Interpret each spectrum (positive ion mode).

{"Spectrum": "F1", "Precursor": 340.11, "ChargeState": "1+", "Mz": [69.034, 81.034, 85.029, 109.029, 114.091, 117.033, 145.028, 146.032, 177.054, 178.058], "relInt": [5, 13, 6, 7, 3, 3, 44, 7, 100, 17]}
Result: Tentative composition C16H19O8+. What was isolated is the M+1 isotope of that ion. It comes off at 183 s.

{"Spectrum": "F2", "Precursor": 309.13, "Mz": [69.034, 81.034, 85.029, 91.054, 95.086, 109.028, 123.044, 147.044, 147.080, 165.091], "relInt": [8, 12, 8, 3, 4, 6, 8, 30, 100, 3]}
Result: By mass alone: 147.080 C10H11O+, 123.044 C7H7O2+, 109.028 C6H5O2+, 85.029 C4H5O2+, 81.034 C5H5O+, 69.034 C4H5O+. It comes off at 195 s.

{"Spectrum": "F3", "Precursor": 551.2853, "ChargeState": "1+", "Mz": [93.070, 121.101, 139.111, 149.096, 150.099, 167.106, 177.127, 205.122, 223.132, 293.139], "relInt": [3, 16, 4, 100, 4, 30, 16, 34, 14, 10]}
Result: By mass alone: 149.096 C10H13O+, 121.101 C9H13+. It comes off at 202 s.

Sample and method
Sample origin: Euphorbiaceae
Mass spectrometer: Q-Exactive Plus
Study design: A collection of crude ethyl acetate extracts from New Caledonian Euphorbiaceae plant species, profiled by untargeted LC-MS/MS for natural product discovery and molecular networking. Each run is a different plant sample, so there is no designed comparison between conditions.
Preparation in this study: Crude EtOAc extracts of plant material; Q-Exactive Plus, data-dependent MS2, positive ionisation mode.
Extract: ethyl acetate
Setting: New Caledonia
Material: plant crude extract
Method: Q-Exactive Plus, ddMS2, positive mode
Dataset: New Caledonian Euphorbiaceae part1
